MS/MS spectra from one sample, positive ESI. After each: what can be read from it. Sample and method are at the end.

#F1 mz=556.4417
52.0564:51 57.0704:287[C4H9+] 71.0858:299[C5H11+] 85.1013:263[C6H13+] 89.0596:999[C4H9O2+] 133.0858:562[C6H13O3+] 177.1122:232[C8H17O4+] 199.1663:49 206.2123:52 466.0082:54
Assignment: Likely Octaethylene glycol monododecyl ether, CCCCCCCCCCCCOCCOCCOCCOCCOCCOCCOCCOCCO or a close isomer (C28H58O9, [M+NH4]+). Retention time: 8.5 min.
Ranked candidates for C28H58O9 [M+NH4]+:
Octaethylene glycol monododecyl ether, CCCCCCCCCCCCOCCOCCOCCOCCOCCOCCOCCOCCO, p=0.74
none of these, p=0.26

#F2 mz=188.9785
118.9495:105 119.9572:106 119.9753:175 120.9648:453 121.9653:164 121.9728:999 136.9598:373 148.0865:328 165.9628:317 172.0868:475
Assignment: Likely inorganic or metal-containing ion. Retention time: 8.5 min.

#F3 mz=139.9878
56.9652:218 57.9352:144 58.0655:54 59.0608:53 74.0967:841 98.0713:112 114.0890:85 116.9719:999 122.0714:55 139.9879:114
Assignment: Likely inorganic or metal-containing ion. Retention time: 8.5 min.

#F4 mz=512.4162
57.0703:296[C4H9+] 71.0858:282[C5H11+] 85.1013:182[C6H13+] 89.0597:999[C4H9O2+] 104.1069:108 133.0859:604[C6H13O3+] 177.1118:66[C8H17O4+] 257.2484:50 327.2019:45[C14H31O8+] 495.3908:131
Assignment: Tentatively Dodecylheptaglycol, CCCCCCCCCCCCOCCOCCOCCOCCOCCOCCOCCO or a related isomer (C26H54O8, [M+NH4]+). Retention time: 8.5 min.
Ranked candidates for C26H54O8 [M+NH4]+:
Dodecylheptaglycol, CCCCCCCCCCCCOCCOCCOCCOCCOCCOCCOCCO, p=0.52
none of these, p=0.48

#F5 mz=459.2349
89.0599:73 121.0649:75[C8H9O+] 259.0572:225[C12H12NaO5+] 313.1413:86[C17H22NaO4+] 371.1830:999[C20H28NaO5+] 372.1858:147 415.1685:32
Assignment: Best ion formula, uncertain: C24H36NaO7+. Retention time: 8.5 min.

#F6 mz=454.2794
57.0704:175[C4H9+] 71.0859:256[C5H11+] 95.0491:53[C6H7O+] 99.0803:31 113.0597:164[C6H9O2+] 141.0912:114[C8H13O2+] 149.0233:999[C8H5O3+] 167.0333:31 447.3491:35
Assignment: Best ion formula, uncertain: C24H40NO7+. This ion alone may not settle the call. Retention time: 8.5 min.

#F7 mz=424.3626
57.0704:351[C4H9+] 71.0859:315[C5H11+] 85.1012:269[C6H13+] 89.0598:999 90.9768:63 133.0856:449 135.1123:40 239.1489:202[C10H23O6+] 373.2198:41 407.3355:228[C22H47O6+]
Assignment: Tentatively Laureth-5, CCCCCCCCCCCCOCCOCCOCCOCCOCCO or a related isomer (C22H46O6, [M+NH4]+). Retention time: 8.5 min.
Ranked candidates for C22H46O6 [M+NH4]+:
Laureth-5, CCCCCCCCCCCCOCCOCCOCCOCCOCCO, p=0.68
CCCCCC(C)CCCCCOCCOCCOCCOCCOCCO, p=0.07
CCCCCCCCC(C)CCOCCOCCOCCOCCOCCO, p=0.06
CCCCCCC(C)CCCCOCCOCCOCCOCCOCCO, p=0.03
none of these, p=0.16

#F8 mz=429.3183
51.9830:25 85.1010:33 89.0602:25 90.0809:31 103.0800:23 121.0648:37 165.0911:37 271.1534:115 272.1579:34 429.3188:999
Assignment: Composition C22H46NaO6+; not identified further. This ion alone may not settle the call. Retention time: 8.6 min.

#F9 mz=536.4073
86.0966:71[C5H12N+] 91.9272:39 104.1069:999[C5H14NO+] 124.9995:48[C2H6O4P+] 184.0733:139[C5H15NO4P+] 263.0277:35 293.2997:32 536.4058:183[precursor]
Assignment: Likely formula C28H58NO6P ([M+H]+, ion C28H59NO6P+). Class: Glycerophospholipids. Retention time: 8.6 min.

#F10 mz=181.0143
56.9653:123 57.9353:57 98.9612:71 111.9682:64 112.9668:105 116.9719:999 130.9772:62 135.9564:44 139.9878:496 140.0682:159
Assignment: Likely inorganic or metal-containing ion. Retention time: 8.6 min.

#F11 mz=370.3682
57.0704:35 121.0647:54 227.1277:37 311.2938:999[C20H39O2+] 312.2972:104 370.3684:287[precursor]
Assignment: Tentatively Choline stearate, CCCCCCCCCCCCCCCCCC(=O)OCC[N+](C)(C)C or a related isomer (C23H48NO2, [M]+). Class: Organonitrogen compounds. Retention time: 8.6 min.
Ranked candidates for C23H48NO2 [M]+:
Choline stearate, CCCCCCCCCCCCCCCCCC(=O)OCC[N+](C)(C)C, p=0.46
none of these, p=0.54

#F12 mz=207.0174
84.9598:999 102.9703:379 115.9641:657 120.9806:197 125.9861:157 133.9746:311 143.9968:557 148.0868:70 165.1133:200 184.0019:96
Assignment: Likely inorganic or metal-containing ion. Retention time: 8.6 min.

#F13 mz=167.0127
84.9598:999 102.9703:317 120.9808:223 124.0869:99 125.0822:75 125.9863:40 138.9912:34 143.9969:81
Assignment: Likely inorganic or metal-containing ion. Retention time: 8.6 min.

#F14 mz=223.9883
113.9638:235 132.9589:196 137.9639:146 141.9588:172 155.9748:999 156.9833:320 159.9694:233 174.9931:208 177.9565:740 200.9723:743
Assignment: Likely inorganic or metal-containing ion. Retention time: 8.6 min.

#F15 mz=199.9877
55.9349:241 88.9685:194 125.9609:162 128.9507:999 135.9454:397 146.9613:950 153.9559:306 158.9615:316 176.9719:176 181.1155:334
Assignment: Likely inorganic or metal-containing ion. Retention time: 8.6 min.

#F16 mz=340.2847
60.0449:260[C2H6NO+] 69.0701:118[C5H9+] 81.0698:113[C6H9+] 95.0857:95[C7H11+] 97.1011:132[C7H13+] 142.1589:117[C9H20N+] 263.2364:98[C18H31O+] 280.2621:99 298.2734:188[C18H36NO2+] 340.2851:999[precursor]
Assignment: Likely formula C20H37NO3 ([M+H]+, ion C20H38NO3+). Class: Fatty Acyls. Retention time: 8.7 min.

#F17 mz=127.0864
58.0656:169[C3H8N+] 59.0608:739[C2H7N2+] 68.0497:152[C4H6N+] 69.0337:262[C4H5O+] 82.0651:170[C5H8N+] 84.9597:295 85.0397:267[C3H5N2O+] 85.0761:865[C4H9N2+] 86.0602:141[C4H8NO+] 127.0868:999[precursor]
Assignment: Tentatively 2,4-dimethyl-4,5-dihydro-1H-pyrimidin-6-one, CC1=NC(C)CC(=O)N1 (C6H10N2O, [M+H]+). Retention time: 8.7 min.
Ranked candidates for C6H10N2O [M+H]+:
2,4-dimethyl-4,5-dihydro-1H-pyrimidin-6-one, CC1=NC(C)CC(=O)N1, p=0.63
2-methyl-1,4,5,6-tetrahydro-1,3-diazepin-7-one, CC1=NCCCC(=O)N1, p=0.04
none of these, p=0.33

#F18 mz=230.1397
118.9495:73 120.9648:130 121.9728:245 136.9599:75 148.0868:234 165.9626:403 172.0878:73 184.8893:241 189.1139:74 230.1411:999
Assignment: Best ion formula, uncertain: C12H16N5+. This ion alone may not settle the call. Retention time: 8.7 min.

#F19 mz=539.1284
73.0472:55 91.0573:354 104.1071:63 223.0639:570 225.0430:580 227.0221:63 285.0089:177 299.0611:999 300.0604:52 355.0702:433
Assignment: Likely siloxane background ion. Retention time: 8.7 min.

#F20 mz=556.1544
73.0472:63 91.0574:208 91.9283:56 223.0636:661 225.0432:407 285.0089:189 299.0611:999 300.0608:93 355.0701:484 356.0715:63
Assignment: Likely siloxane background ion. Retention time: 8.7 min.

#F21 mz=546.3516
52.9805:45 86.0966:138[C5H12N+] 104.1071:999[C5H14NO+] 106.9755:58 146.9818:106[C2H5NaO4P+] 454.0807:61 487.2775:592 515.6050:68
Assignment: Tentatively the lipid LPC 18:0 (C26H54NO7P, [M+Na]+). Retention time: 8.7 min.

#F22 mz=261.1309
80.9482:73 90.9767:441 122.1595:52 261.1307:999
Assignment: Composition C10H22NaO6+; not identified further. This ion alone may not settle the call. Retention time: 8.7 min.

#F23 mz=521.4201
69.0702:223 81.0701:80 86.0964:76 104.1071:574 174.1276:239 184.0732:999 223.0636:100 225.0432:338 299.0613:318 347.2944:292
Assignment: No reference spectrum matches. Formula: undetermined. Fragments with one fitting formula: 174.1276 C12H16N+, 104.1071 C5H14NO+, 86.0964 C5H12N+, 81.0701 C6H9+, 69.0702 C5H9+. Retention time: 8.7 min.

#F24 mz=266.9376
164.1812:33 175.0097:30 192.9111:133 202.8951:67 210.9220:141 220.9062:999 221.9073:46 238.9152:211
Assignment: Likely inorganic or metal-containing ion. Retention time: 8.7 min.

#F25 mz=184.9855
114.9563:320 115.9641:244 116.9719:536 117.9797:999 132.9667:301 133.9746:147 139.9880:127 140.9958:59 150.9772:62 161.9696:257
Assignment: Likely inorganic or metal-containing ion. Retention time: 8.8 min.

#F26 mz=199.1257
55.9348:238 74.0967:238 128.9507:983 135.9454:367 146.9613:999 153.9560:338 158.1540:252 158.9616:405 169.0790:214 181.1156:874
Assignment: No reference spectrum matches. Formula: undetermined. Neutral losses: H2O to 181.1156. Fragments with one fitting formula: 74.0967 C4H12N+. Retention time: 8.8 min.

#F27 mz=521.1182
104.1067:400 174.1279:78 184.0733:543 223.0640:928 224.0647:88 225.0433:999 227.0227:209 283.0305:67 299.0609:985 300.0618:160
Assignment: Likely siloxane background ion. Retention time: 8.8 min.

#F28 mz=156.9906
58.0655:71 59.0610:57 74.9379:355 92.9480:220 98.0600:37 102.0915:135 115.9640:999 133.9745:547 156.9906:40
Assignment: Likely inorganic or metal-containing ion. Retention time: 8.8 min.

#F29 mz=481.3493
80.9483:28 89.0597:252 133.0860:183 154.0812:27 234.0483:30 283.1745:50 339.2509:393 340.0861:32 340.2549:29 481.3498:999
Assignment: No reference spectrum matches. Formula candidates: C26H50NaO6+ (score 0.12, explains 55%). Fragments with one fitting formula: 133.0860 C6H13O3+, 89.0597 C4H9O2+. Retention time: 8.8 min.

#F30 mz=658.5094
57.0704:117[C4H9+] 71.0858:119[C5H11+] 85.1013:121[C6H13+] 89.0597:999[C4H9O2+] 94.8988:59 133.0859:575[C6H13O3+] 177.1113:81[C8H17O4+] 295.1184:65 299.3383:63 614.3599:63
Assignment: Tentatively C13-Alcohol-10-ethoxylate, CCCCCCCCCCCCCOCCOCCOCCOCCOCCOCCOCCOCCOCCOCCO or a related isomer (C33H68O11, [M+NH4]+). Retention time: 8.8 min.
Ranked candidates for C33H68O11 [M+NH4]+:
C13-Alcohol-10-ethoxylate, CCCCCCCCCCCCCOCCOCCOCCOCCOCCOCCOCCOCCOCCOCCO, p=0.38
CC(C)CCCCCCCCCCOCCOCCOCCOCCOCCOCCOCCOCCOCCOCCO, p=0.04
none of these, p=0.58

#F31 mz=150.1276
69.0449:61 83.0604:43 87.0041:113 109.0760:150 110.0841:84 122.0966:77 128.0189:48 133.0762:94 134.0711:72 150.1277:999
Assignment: Composition C10H16N+; not identified further. This scan alone may not settle the call. Retention time: 8.8 min.

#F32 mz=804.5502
67.0545:72[C5H7+] 86.0965:637[C5H12N+] 146.9817:999[C2H5NaO4P+] 184.0730:518 526.7896:46 599.4922:69 621.4826:418 715.2191:44 745.4741:75 804.5526:54[precursor]
Assignment: Likely formula C44H80NO8P ([M+Na]+, ion C44H80NNaO8P+). Retention time: 8.8 min.

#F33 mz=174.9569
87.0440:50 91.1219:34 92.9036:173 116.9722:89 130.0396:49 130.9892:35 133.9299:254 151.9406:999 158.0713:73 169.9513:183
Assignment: Likely inorganic or metal-containing ion. Retention time: 8.9 min.

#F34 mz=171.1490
72.0446:472[C3H6NO+] 83.0857:195[C6H11+] 88.9528:212 89.0710:726[C3H9N2O+] 100.1122:55[C6H14N+] 106.9631:57 130.9665:57 148.9436:47 148.9771:271 171.1492:999[precursor]
Assignment: Likely formula C9H18N2O ([M+H]+, ion C9H19N2O+). Retention time: 8.9 min.
Ranked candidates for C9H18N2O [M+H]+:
3-Cyclohexyl-1,1-dimethylurea, CN(C)C(=O)NC1CCCCC1, p=0.32
1-Cyclohexyl-3-ethylurea, CCNC(=O)NC1CCCCC1, p=0.04
none of these, p=0.64

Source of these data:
Species: Homo sapiens
Mass spectrometer: Q Exactive
Preparation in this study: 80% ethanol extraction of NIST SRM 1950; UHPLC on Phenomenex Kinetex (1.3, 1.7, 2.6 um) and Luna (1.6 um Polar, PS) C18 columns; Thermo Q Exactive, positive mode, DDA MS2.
Dose: dilution factor 1
Material: serum (NIST SRM 1950)
Method: Luna 1.6 um C18 Polar
Extract: 80% ethanol
Study: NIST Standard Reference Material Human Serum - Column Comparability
Tags: GNPS, NIST, Serum, Chromatography
